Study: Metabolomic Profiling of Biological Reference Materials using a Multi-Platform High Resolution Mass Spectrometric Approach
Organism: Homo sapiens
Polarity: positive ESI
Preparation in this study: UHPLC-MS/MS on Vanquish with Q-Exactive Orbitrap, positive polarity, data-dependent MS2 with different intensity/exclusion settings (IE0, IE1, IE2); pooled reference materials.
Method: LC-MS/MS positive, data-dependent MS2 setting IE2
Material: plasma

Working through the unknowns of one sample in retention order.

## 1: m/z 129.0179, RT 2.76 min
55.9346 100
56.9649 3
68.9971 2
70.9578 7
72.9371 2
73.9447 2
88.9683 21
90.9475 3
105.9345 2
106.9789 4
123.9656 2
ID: Likely inorganic or metal-containing ion.

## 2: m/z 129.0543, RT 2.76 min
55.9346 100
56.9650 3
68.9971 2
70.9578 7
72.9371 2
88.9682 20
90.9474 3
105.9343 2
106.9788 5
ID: Best ion formula, uncertain: C6H9O3+. Some main peaks are unassigned, so the spectrum may be mixed.

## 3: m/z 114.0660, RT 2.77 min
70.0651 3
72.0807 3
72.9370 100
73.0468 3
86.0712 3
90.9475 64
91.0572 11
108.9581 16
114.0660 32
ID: The ion is C4H8N3O+. A better scan would help confirm this. Some main peaks are unassigned, so the spectrum may be mixed.

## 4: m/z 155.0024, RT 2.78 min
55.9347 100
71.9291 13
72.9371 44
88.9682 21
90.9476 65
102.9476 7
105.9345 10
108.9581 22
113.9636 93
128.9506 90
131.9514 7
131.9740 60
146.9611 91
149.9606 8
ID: Likely inorganic or metal-containing ion.

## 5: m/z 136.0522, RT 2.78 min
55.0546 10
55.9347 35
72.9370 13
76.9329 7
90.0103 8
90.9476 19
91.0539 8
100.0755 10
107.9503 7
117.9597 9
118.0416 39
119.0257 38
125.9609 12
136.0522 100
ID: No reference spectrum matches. No confident formula. Neutral losses: NH3 to 119.0257, H2O to 118.0416, HCl to 100.0755, C2H6O to 90.0103. By mass alone: 100.0755 C5H10NO+, 91.0539 C7H7+, 55.0546 C4H7+.

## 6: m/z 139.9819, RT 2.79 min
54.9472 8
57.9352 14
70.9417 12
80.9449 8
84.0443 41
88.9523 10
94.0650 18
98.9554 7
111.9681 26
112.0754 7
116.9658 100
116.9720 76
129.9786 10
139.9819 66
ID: Likely inorganic or metal-containing ion.

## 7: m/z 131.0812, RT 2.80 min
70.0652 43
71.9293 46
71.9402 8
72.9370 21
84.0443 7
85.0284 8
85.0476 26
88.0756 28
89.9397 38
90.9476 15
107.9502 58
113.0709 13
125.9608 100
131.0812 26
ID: The ion is C5H11N2O2+. Another ion of the same compound would help confirm this. Some main peaks are unassigned, so the spectrum may be mixed.

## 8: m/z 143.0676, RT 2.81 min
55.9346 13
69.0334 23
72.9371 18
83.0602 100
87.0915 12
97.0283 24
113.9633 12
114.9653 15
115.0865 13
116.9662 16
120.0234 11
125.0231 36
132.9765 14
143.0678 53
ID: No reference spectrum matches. No confident formula. By mass alone: 97.0283 C5H5O2+, 83.0602 C4H7N2+, 69.0334 C4H5O+.

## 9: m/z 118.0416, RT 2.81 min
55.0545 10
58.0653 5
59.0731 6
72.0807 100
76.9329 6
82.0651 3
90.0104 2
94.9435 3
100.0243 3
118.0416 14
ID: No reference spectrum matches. No confident formula. By mass alone: 55.0545 C4H7+.

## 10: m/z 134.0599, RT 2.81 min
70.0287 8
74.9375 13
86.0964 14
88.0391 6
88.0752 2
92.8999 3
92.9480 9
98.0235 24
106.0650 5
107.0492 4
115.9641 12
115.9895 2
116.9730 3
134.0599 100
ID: Best ion formula, uncertain: C8H8NO+.

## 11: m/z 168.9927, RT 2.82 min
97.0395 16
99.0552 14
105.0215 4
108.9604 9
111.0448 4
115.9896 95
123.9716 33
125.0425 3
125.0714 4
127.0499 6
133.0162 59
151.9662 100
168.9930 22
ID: Likely formula C4H6Cl2N2O ([M+H]+, ion C4H7Cl2N2O+).
Peak assignments: 168.9930: C4H7Cl2N2O+ precursor; 151.9662: C4H4Cl2NO+; 133.0162: C4H6ClN2O+; 123.9716: C3H4Cl2N+; 108.9604: C3H3Cl2+; 105.0215: C3H6ClN2+; 99.0552: C4H7N2O+

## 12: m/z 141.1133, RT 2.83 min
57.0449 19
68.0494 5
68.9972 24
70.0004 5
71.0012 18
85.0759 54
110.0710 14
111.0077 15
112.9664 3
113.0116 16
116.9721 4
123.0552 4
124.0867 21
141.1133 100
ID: Likely formula C6H12N4 ([M+H]+, ion C6H13N4+).
Peak assignments: 141.1133: C6H13N4+ precursor; 124.0867: C6H10N3+; 110.0710: C5H8N3+; 85.0759: C4H9N2+; 68.0494: C4H6N+; 57.0449: C2H5N2+

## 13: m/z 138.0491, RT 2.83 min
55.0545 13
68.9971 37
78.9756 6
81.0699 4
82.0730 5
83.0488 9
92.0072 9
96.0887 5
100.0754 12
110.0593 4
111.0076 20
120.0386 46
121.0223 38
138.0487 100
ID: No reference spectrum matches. No confident formula. Neutral losses: NH3 to 121.0223, H2O to 120.0386, C2H6O to 92.0072, C3H9N to 78.9756.

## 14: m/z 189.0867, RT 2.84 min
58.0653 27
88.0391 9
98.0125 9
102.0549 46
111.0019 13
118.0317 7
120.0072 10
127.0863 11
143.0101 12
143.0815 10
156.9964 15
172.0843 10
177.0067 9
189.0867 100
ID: Likely formula C7H12N2O4 ([M+H]+, ion C7H13N2O4+).
Ranked candidates for C7H12N2O4 [M+H]+: 2-[3-(carboxymethyl)imidazolidin-1-yl]acetic acid, O=C(O)CN1CCN(CC(=O)O)C1 0.14; none of these 0.86
Peak assignments: 189.0867: C7H13N2O4+ precursor; 143.0815: C6H11N2O2+; 127.0863: C6H11N2O+; 102.0549: C4H8NO2+; 88.0391: C3H6NO2+; 58.0653: C3H8N+

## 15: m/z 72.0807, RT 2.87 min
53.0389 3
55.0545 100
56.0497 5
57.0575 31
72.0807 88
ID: The ion is C4H10N+.
Peak assignments: 72.0807: C4H10N+ precursor; 56.0497: C3H6N+; 55.0545: C4H7+

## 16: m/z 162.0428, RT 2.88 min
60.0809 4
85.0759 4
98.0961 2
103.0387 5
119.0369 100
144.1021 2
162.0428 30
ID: Best ion formula, uncertain: C6H9KN3+. Another ion of the same compound would help confirm this. Some main peaks are unassigned, so the spectrum may be mixed.

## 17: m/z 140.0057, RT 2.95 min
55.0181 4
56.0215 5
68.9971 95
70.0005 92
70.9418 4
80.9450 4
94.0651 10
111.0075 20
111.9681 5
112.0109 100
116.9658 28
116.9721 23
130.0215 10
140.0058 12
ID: The ion is C6H3O4+. The selected precursor is its M+1 isotope peak.

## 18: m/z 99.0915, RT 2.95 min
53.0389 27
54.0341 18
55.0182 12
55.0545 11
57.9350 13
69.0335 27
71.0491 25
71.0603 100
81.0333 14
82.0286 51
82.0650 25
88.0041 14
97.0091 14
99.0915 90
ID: Likely formula C5H10N2 ([M+H]+, ion C5H11N2+).
Peak assignments: 99.0915: C5H11N2+ precursor; 82.0650: C5H8N+; 71.0603: C3H7N2+; 55.0545: C4H7+; 54.0341: C3H4N+; 53.0389: C4H5+

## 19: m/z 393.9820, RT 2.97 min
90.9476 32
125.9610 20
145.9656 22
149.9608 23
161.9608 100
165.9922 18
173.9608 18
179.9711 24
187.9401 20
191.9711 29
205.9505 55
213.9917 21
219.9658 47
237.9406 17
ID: Likely inorganic or metal-containing ion.

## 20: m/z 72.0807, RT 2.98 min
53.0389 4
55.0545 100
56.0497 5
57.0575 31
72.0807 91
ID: The ion is C4H10N+.
Peak assignments: 72.0807: C4H10N+ precursor; 56.0497: C3H6N+; 55.0545: C4H7+

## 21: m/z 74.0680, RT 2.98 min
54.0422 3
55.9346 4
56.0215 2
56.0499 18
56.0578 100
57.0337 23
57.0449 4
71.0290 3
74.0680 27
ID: The ion is C4H9O+. The selected precursor is its M+1 isotope peak.

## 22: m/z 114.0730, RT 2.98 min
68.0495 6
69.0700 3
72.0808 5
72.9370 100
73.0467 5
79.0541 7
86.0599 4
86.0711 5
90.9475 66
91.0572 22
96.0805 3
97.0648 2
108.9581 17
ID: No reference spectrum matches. No confident formula.

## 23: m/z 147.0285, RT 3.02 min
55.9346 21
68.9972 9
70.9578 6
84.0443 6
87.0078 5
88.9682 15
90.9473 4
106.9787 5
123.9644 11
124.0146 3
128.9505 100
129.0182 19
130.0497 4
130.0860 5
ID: Likely inorganic or metal-containing ion.

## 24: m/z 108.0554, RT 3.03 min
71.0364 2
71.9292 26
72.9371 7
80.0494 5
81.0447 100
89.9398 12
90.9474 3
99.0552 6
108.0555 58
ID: Likely formula C5H5N3 ([M+H]+, ion C5H6N3+).
Ranked candidates for C5H5N3 [M+H]+: 2-(1H-pyrazol-5-yl)acetonitrile, N#CCc1ccn[nH]1 0.07; 2-(1H-imidazol-5-yl)acetonitrile, N#CCc1cnc[nH]1 0.07; none of these 0.86
Peak assignments: 108.0555: C5H6N3+ precursor; 81.0447: C4H5N2+

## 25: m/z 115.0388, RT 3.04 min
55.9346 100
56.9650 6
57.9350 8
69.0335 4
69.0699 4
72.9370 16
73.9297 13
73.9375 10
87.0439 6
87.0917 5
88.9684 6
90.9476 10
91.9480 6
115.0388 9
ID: The ion is C5H7O3+. A better scan would help confirm this. Some main peaks are unassigned, so the spectrum may be mixed.

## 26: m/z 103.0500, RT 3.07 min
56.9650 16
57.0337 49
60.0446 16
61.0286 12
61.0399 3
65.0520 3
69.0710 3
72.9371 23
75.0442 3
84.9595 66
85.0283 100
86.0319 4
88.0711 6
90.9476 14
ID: Likely formula C3H6N2O2 ([M+H]+, ion C3H7N2O2+). Some main peaks are unassigned, so the spectrum may be mixed.

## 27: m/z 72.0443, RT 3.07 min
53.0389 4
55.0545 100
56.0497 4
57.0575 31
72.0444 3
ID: Best ion formula, uncertain: C3H6NO+. Some main peaks are unassigned, so the spectrum may be mixed.

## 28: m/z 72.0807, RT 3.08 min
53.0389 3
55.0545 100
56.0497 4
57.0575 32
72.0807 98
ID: The ion is C4H10N+.
Peak assignments: 72.0807: C4H10N+ precursor; 56.0497: C3H6N+; 55.0545: C4H7+

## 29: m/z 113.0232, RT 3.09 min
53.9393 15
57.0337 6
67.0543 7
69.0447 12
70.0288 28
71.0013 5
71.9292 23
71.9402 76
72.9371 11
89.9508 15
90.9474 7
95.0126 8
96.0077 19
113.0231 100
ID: Likely formula C5H4O3 ([M+H]+, ion C5H5O3+).
